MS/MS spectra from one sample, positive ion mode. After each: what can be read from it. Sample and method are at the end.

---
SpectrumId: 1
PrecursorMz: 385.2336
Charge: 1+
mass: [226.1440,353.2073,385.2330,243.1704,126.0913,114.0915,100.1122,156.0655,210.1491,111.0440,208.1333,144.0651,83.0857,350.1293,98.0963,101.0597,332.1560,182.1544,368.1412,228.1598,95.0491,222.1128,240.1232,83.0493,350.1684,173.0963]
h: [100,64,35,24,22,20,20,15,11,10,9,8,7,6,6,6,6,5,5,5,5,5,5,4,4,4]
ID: Best ion formula, uncertain: C19H33N2O6+. (p = 0.72). It comes off at 5.3 min.
Peaks:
385.2330 = C19H33N2O6+ precursor
353.2073 = C18H29N2O5+ (CH4O lost)
243.1704 = C12H23N2O3+
240.1232 = C12H18NO4+
228.1598 = C12H22NO3+
226.1440 = C12H20NO3+
222.1128 = C12H16NO3+
210.1491 = C12H20NO2+
208.1333 = C12H18NO2+
182.1544 = C11H20NO+
173.0963 = C12H13O+
156.0655 = C7H10NO3+
144.0651 = C6H10NO3+
126.0913 = C7H12NO+
114.0915 = C6H12NO+
111.0440 = C6H7O2+
101.0597 = C5H9O2+
100.1122 = C6H14N+
98.0963 = C6H12N+
95.0491 = C6H7O+
83.0857 = C6H11+
83.0493 = C5H7O+

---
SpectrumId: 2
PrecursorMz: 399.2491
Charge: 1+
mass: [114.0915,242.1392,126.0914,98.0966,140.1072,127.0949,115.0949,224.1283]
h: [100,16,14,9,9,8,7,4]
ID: Best ion formula, uncertain: C20H35N2O6+. (p = 0.85). It comes off at 5.6 min.
Peaks:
242.1392 = C12H20NO4+
224.1283 = C12H18NO3+
140.1072 = C8H14NO+
126.0914 = C7H12NO+
114.0915 = C6H12NO+
98.0966 = C6H12N+

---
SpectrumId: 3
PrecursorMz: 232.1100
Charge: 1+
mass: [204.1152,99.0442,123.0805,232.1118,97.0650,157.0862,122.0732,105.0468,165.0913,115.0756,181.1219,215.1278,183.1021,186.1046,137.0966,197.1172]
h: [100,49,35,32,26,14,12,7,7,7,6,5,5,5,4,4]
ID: Likely formula C11H20ClNO3 ([M+H-H2O]+, ion C11H19ClNO2+). This scan alone may not settle the call. (p = 0.82). It comes off at 5.8 min.
Peaks:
232.1118 = C11H19ClNO2+ precursor
204.1152 = C10H19ClNO+ (CO lost)
186.1046 = C10H17ClN+ (CH2O2 lost)
181.1219 = C11H17O2+ (H2ClN lost)
137.0966 = C9H13O+ (C2H6ClNO lost)
123.0805 = C8H11O+
122.0732 = C5H13ClN+
115.0756 = C6H11O2+
105.0468 = C5H10Cl+
99.0442 = C5H7O2+
97.0650 = C6H9O+
Chance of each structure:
O=C(O)CCCCC(=O)NCCCCCCl as [M+H-H2O]+ (in silico): 12%
1-(5-chloropentyl)azepane-2,7-dione, O=C1CCCCC(=O)N1CCCCCCl as [M+H]+: 4%
none of these: 84%

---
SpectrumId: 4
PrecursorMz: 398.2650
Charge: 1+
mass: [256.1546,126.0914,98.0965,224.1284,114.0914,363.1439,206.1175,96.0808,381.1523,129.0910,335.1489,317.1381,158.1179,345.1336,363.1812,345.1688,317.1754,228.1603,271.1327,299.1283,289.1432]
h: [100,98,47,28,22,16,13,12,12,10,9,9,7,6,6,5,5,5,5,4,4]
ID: Best ion formula, uncertain: C20H36N3O5+. (p = 0.84). It comes off at 5.8 min.
Peaks:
256.1546 = C13H22NO4+
228.1603 = C12H22NO3+
224.1284 = C12H18NO3+
206.1175 = C12H16NO2+
158.1179 = C8H16NO2+
129.0910 = C7H13O2+
126.0914 = C7H12NO+
114.0914 = C6H12NO+
98.0965 = C6H12N+
96.0808 = C6H10N+

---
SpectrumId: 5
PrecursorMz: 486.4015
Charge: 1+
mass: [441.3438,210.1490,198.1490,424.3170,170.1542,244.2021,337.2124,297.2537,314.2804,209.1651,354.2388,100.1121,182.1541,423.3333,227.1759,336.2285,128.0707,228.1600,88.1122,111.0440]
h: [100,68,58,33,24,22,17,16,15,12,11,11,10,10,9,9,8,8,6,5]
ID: Best ion formula, uncertain: C25H52N5O4+. (p = 0.64). It comes off at 5.9 min.
Peaks:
441.3438 = C23H45N4O4+ (C2H7N lost)
423.3333 = C23H43N4O3+ (C2H9NO lost)
314.2804 = C17H36N3O2+
297.2537 = C17H33N2O2+
244.2021 = C12H26N3O2+
228.1600 = C12H22NO3+
227.1759 = C12H23N2O2+
210.1490 = C12H20NO2+
209.1651 = C12H21N2O+
198.1490 = C11H20NO2+
182.1541 = C11H20NO+
170.1542 = C10H20NO+
128.0707 = C6H10NO2+
111.0440 = C6H7O2+
100.1121 = C6H14N+
88.1122 = C5H14N+

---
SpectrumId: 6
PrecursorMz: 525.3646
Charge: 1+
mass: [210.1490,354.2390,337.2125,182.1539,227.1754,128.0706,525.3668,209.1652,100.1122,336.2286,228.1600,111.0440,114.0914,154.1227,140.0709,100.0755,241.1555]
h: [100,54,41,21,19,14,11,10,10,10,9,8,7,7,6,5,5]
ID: Likely formula C27H48N4O6 ([M+H]+, ion C27H49N4O6+). (p = 0.90). It comes off at 5.9 min.
Peaks:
525.3668 = C27H49N4O6+ precursor
354.2390 = C18H32N3O4+
337.2125 = C18H29N2O4+
336.2286 = C18H30N3O3+
241.1555 = C12H21N2O3+
228.1600 = C12H22NO3+
227.1754 = C12H23N2O2+
210.1490 = C12H20NO2+
209.1652 = C12H21N2O+
182.1539 = C11H20NO+
154.1227 = C9H16NO+
140.0709 = C7H10NO2+
128.0706 = C6H10NO2+
114.0914 = C6H12NO+
111.0440 = C6H7O2+
100.1122 = C6H14N+
100.0755 = C5H10NO+

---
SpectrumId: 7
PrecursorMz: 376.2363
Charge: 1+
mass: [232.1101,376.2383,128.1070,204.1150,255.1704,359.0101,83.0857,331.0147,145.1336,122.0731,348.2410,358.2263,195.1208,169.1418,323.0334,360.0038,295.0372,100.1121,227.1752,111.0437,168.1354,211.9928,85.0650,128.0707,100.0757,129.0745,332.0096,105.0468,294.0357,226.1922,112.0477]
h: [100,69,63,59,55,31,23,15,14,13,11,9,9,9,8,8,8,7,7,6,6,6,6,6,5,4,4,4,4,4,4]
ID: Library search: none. Tentative formulas, best first: C18H35ClN3O3+ (score 0.11, explains 69%). Precursor loses CO to 348.2410. Small ions: 145.1336 C7H17N2O+, 128.1070 C7H14NO+, 128.0707 C6H10NO2+, 111.0437 C6H7O2+, 100.1121 C6H14N+, 100.0757 C5H10NO+, 85.0650 C5H9O+, 83.0857 C6H11+. It comes off at 6.0 min.

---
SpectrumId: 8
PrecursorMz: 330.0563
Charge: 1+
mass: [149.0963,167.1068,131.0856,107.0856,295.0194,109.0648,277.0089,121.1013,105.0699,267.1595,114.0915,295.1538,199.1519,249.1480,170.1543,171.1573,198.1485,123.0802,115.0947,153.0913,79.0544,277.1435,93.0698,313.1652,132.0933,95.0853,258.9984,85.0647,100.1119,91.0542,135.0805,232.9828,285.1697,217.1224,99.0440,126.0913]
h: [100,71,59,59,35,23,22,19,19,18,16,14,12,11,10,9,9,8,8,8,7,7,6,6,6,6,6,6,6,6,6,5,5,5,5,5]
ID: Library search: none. No formula scored well. Precursor loses H2O + NH3 to 295.0194. Small ions: 123.0802 C8H11O+, 121.1013 C9H13+, 114.0915 C6H12NO+, 109.0648 C7H9O+, 107.0856 C8H11+, 105.0699 C8H9+, 100.1119 C6H14N+, 99.0440 C5H7O2+, 95.0853 C7H11+, 93.0698 C7H9+, 91.0542 C7H7+, 85.0647 C5H9O+, 79.0544 C6H7+. It comes off at 6.1 min.

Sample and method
Source given for the study: environmental samples
MS platform: Q Exactive
Study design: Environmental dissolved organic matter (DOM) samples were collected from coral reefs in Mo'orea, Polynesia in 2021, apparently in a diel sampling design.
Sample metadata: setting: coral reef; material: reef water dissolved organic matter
Dataset: Moorea2021 Diel PearlJam Recharge
